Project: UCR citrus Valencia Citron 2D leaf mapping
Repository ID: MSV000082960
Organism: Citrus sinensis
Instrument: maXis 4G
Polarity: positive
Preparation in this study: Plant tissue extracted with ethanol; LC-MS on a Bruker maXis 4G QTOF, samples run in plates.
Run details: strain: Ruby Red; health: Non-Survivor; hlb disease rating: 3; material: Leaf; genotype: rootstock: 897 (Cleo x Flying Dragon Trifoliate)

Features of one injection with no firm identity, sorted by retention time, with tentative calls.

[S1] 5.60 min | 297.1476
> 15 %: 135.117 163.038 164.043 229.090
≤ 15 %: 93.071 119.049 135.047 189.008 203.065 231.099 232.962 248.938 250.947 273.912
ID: Tentative composition C19H21O3+. Confidence 0.90.
Annotated peaks: 163.038: C9H7O3+; 135.117: C10H15+; 119.049: C8H7O+; 93.071: C7H9+

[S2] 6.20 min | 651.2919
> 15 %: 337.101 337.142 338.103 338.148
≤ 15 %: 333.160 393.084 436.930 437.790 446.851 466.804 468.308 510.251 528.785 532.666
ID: The ion is C38H44NaO8+. This scan alone may not settle the call. Confidence 0.91.

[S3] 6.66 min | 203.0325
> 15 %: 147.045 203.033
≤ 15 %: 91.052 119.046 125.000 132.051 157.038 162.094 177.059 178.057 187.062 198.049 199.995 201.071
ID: The ion is C11H7O4+. This scan alone may not settle the call.

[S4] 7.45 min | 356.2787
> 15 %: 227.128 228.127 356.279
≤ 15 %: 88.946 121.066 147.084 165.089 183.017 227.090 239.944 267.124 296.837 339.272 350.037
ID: Tentative composition C20H38NO4+. Confidence 0.60.
Annotated peaks: 356.279: C20H38NO4+ (precursor); 227.128: C12H19O4+; 165.089: C10H13O2+; 121.066: C8H9O+

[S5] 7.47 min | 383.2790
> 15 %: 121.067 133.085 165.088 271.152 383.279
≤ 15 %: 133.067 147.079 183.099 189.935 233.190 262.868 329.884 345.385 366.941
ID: Tentative composition C22H39O5+. Confidence 0.83.
Annotated peaks: 383.279: C22H39O5+ (precursor); 271.152: C14H23O5+; 233.190: C16H25O+

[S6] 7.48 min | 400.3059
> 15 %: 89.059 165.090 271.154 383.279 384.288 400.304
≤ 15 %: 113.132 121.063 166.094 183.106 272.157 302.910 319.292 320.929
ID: [M+NH4]+ of C22H38O5; best candidate, uncertain: Triton X-45(n=4), CC(C)(C)CC(C)(C)c1ccc(OCCOCCOCCOCCO)cc1. This scan alone may not settle the call. Confidence 0.65.
Chance of each structure for C22H38O5 [M+NH4]+: Triton X-45(n=4), CC(C)(C)CC(C)(C)c1ccc(OCCOCCOCCOCCO)cc1, p=0.65; none of these, p=0.35
Annotated peaks: 400.304: C22H42NO5+ (precursor); 383.279: C22H39O5+ (loss of NH3); 271.154: C14H23O5+; 165.090: C10H13O2+; 113.132: C8H17+

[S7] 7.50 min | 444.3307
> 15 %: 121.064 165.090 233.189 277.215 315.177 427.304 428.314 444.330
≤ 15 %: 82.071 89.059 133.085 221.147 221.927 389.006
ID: Tentative composition C24H46NO6+. Confidence 0.59.
Chance of each structure for C24H42O6 [M+NH4]+: CCCCCC(C)(C)c1ccc(OCCOCCOCCOCCOCCO)cc1, p=0.14; CCCCCCCCc1ccc(OCCOCCOCCOCCOCCO)cc1, p=0.08; none of these, p=0.78
Annotated peaks: 444.330: C24H46NO6+ (precursor); 427.304: C24H43O6+ (loss of NH3); 315.177: C16H27O6+; 233.189: C16H25O+; 165.090: C10H13O2+; 121.064: C8H9O+

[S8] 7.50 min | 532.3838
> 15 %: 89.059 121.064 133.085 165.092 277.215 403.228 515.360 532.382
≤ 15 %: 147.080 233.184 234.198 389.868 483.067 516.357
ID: Tentative composition C28H54NO8+. Confidence 0.57.
Chance of each structure for C28H50O8 [M+NH4]+: CCCCCCCCc1ccc(OCCOCCOCCOCCOCCOCCOCCO)cc1, p=0.14; CCCCCCCCOCCOCCOCCOCCOCCOCCOCCOc1ccccc1, p=0.04; none of these, p=0.82
Annotated peaks: 532.382: C28H54NO8+ (precursor); 516.357: C27H50NO8+ (loss of CH4); 515.360: C28H51O8+ (loss of NH3); 277.215: C18H29O2+; 165.092: C10H13O2+; 147.080: C10H11O+; 121.064: C8H9O+

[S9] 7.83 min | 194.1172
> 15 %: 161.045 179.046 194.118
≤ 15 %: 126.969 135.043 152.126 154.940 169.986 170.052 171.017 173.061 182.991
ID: Tentative composition C11H16NO2+.

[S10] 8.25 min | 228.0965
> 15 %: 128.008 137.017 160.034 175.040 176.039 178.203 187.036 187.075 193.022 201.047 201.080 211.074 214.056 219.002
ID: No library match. No confident formula. Precursor loses C5H8 to 160.034.

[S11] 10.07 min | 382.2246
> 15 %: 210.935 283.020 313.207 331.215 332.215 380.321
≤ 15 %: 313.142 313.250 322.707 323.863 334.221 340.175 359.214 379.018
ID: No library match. No confident formula. Precursor loses C3H6 to 340.175, CH4S to 334.221.

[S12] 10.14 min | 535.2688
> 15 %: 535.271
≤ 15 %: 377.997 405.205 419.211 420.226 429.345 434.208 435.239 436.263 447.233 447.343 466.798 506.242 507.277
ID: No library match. No confident formula. Precursor loses CO to 507.277.

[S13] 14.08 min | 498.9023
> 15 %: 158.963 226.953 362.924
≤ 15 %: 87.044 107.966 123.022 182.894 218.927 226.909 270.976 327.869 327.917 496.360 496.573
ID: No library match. No confident formula. Fragments with one fitting formula: 87.044 C4H7O2+.

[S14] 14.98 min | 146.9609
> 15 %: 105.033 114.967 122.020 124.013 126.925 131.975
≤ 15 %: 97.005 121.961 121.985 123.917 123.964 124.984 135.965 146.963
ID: Tentative composition C2H5Cl2O3+. Another ion of the same compound would help confirm this. Some main peaks are unassigned, so the spectrum may be mixed.

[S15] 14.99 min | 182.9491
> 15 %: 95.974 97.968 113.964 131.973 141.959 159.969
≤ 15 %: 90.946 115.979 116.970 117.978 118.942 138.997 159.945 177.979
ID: Likely inorganic or metal-containing ion. Confidence 0.80.
